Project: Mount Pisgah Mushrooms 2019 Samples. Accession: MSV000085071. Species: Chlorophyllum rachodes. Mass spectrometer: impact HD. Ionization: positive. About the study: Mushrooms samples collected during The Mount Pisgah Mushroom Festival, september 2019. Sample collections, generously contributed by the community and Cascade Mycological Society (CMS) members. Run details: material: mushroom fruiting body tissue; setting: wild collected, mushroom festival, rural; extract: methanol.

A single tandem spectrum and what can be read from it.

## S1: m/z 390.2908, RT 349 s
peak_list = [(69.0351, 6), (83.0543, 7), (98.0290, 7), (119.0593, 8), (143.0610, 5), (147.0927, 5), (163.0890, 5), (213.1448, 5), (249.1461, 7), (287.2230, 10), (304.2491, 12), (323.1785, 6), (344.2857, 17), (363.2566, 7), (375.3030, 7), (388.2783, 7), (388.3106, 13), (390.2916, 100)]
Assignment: Precursor loses CH2O2 to 344.2857.
